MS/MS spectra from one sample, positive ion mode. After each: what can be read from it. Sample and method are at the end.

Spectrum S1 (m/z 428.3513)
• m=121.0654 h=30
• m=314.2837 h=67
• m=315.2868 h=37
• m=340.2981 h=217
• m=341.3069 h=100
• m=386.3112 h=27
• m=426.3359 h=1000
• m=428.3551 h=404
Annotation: Ion formula probably C28H46NO2+. Eluted at 7.3 min.

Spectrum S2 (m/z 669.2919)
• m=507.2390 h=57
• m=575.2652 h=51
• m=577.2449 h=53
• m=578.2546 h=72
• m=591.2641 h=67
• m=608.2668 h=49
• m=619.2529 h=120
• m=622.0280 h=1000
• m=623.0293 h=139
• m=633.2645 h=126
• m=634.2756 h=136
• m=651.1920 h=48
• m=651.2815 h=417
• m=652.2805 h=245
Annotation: Ion formula probably C36H45O12+. Much of the strong signal is not assigned to this ion. Eluted at 7.4 min.

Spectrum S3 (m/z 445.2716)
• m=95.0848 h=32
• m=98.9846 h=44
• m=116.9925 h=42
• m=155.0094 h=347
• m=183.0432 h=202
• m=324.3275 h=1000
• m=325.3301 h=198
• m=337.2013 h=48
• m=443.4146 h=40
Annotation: Composition C23H42O6P+; not identified further. This ion alone may not settle the call. Much of the strong signal is not assigned to this ion. Eluted at 7.5 min.

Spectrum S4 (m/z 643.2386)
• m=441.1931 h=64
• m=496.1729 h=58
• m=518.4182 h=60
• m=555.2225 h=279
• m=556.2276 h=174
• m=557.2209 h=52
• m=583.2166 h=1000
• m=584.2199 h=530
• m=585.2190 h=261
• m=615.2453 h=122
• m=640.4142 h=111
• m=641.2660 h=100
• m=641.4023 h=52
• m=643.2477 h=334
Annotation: Precursor loses CO to 615.2453, C2H4O2 to 583.2166. Eluted at 7.6 min.

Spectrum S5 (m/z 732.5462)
• m=89.0601 h=522 (C4H9O2+)
• m=113.1327 h=81 (C8H17+)
• m=117.0919 h=109
• m=133.0851 h=1000 (C6H13O3+)
• m=169.1941 h=172 (C12H25+)
• m=177.1124 h=579 (C8H17O4+)
• m=178.1151 h=83
• m=213.2219 h=103 (C14H29O+)
• m=221.1376 h=136 (C10H21O5+)
• m=257.2466 h=173 (C16H33O2+)
• m=301.2741 h=151 (C18H37O3+)
• m=715.5194 h=291 (C36H75O13+ loss of NH3)
• m=716.5258 h=114
• m=732.5461 h=605 (precursor)
Annotation: Tentatively CCCCCCCCCCCCOCCOCCOCCOCCOCCOCCOCCOCCOCCOCCOCCOCCO or a related isomer (C36H74O13, [M+NH4]+). Eluted at 7.8 min.
Chance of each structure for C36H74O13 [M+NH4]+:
  CCCCCCCCCCCCOCCOCCOCCOCCOCCOCCOCCOCCOCCOCCOCCOCCO: 0.42
  none of these: 0.58

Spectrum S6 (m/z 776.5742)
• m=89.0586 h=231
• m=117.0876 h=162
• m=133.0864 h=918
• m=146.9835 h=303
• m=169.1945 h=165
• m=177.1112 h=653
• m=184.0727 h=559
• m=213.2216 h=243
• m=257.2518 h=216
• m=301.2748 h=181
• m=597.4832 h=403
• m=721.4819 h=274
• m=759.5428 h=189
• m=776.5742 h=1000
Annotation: Small ions: 169.1945 C12H25+, 133.0864 C6H13O3+, 89.0586 C4H9O2+. Commonly read as 133.0864 (polyethylene glycol unit), 89.0586 (polyethylene glycol unit), though other structures fit. Eluted at 7.8 min.

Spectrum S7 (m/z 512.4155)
• m=85.1021 h=141
• m=89.0597 h=879 (C4H9O2+)
• m=113.1344 h=101
• m=133.0851 h=1000 (C6H13O3+)
• m=134.0900 h=190
• m=169.1940 h=145 (C12H25+)
• m=177.1119 h=622 (C8H17O4+)
• m=257.2444 h=208
• m=327.1896 h=144
• m=495.3915 h=329
Annotation: Tentatively Dodecylheptaglycol, CCCCCCCCCCCCOCCOCCOCCOCCOCCOCCOCCO or a related isomer (C26H54O8, [M+NH4]+). Eluted at 7.9 min.
Chance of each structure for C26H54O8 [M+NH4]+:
  Dodecylheptaglycol, CCCCCCCCCCCCOCCOCCOCCOCCOCCOCCOCCO: 0.68
  none of these: 0.32

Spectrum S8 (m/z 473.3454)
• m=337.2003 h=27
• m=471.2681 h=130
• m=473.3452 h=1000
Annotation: Ion formula probably C24H50NaO7+. This ion alone may not settle the call. Eluted at 7.9 min.

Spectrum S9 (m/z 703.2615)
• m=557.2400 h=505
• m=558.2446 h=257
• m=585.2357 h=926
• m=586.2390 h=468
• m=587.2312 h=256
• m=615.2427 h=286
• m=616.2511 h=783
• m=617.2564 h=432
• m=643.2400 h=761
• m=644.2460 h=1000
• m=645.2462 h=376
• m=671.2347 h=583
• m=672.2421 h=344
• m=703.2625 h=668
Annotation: Precursor loses CH4O to 671.2347, C2H4O2 to 643.2400. Eluted at 7.9 min.

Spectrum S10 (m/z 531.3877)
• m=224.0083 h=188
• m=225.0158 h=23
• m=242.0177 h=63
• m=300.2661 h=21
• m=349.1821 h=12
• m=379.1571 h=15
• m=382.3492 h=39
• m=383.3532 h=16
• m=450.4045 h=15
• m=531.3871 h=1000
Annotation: Ion formula probably C27H56NaO8+. This ion alone may not settle the call. Eluted at 8.1 min.

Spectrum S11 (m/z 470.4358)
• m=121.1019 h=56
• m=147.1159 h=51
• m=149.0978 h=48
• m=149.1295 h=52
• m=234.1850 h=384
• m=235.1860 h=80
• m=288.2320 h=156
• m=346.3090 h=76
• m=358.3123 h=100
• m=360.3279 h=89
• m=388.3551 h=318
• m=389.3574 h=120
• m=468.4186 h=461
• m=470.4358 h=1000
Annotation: Ranked ion formulas (unconfirmed): C32H56NO+ 0.71. If right, neutral C32H55NO, [M+H]+. Assuming C32H56NO+: fragment formulas: 388.3551 C26H46NO+, 346.3090 C23H40NO+, 288.2320 C19H30NO+, 234.1850 C15H24NO+, 147.1159 C11H15+, 121.1019 C9H13+. Eluted at 8.2 min.

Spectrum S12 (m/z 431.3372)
• m=95.0829 h=67
• m=97.1022 h=89
• m=107.0872 h=48
• m=109.1012 h=80 (C8H13+)
• m=111.0815 h=50
• m=121.1001 h=173 (C9H13+)
• m=135.1172 h=165 (C10H15+)
• m=149.1329 h=87 (C11H17+)
• m=151.0759 h=116 (C9H11O2+)
• m=265.2568 h=57
• m=339.2892 h=1000 (C21H39O3+ loss of C3H8O3)
• m=340.2909 h=253
Annotation: Tentatively [2-(2,3-dihydroxypropoxy)-3-hydroxypropyl] octadec-9-enoate, CCCCCCCCC=CCCCCCCCC(=O)OCC(CO)OCC(O)CO or a related isomer (C24H46O6, [M+H]+). Eluted at 8.3 min.
Chance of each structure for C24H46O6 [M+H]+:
  Diglyceryl monooleate, CCCCCCCCC=CCCCCCCCC(=O)OCC(O)COCC(O)CO: 0.18
  [2-(2,3-dihydroxypropoxy)-3-hydroxypropyl] octadec-9-enoate, CCCCCCCCC=CCCCCCCCC(=O)OCC(CO)OCC(O)CO: 0.15
  CCCCCCCCC=CCCCCCCCC(=O)OC(CO)COCC(O)CO: 0.10
  none of these: 0.57

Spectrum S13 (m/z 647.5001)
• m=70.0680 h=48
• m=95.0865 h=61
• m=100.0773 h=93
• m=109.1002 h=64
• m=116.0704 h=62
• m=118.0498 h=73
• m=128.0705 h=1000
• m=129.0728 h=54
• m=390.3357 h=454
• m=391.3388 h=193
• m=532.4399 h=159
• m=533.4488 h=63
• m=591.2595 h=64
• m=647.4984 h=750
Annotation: Small ions: 118.0498 C4H8NO3+, 116.0704 C5H10NO2+, 109.1002 C8H13+. Ranked ion formulas (unconfirmed): C38H67N2O6+ 0.15. Eluted at 8.3 min.

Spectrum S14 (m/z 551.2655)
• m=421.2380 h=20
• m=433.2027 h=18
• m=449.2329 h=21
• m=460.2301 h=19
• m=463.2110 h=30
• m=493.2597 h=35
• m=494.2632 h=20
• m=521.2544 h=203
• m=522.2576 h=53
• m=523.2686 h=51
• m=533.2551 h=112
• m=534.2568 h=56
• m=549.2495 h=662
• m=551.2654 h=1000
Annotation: Precursor loses H2O to 533.2551, CH2O to 521.2544. Ranked ion formulas (unconfirmed): C32H39O8+ 0.38. Eluted at 8.3 min.

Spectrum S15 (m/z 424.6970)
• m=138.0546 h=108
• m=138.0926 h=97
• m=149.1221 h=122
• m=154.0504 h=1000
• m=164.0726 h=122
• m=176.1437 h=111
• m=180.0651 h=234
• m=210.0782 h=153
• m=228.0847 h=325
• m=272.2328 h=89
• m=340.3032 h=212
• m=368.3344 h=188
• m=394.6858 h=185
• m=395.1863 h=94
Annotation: Precursor loses CH2O to 394.6858. Small ions: 154.0504 C7H8NO3+. Eluted at 8.3 min.

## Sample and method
Source given for the study: food metagenome
MS platform: maXis
Preparation in this study: Standard ethanol extraction; C18 reversed-phase UHPLC; Bruker maXis Impact QTOF, positive polarity data-dependent LC-MS/MS.
Run details: extract: ethanol; material: lime leaf; method: dilution 1x
Project: GFOP - Food - Plate16 fruit/veg
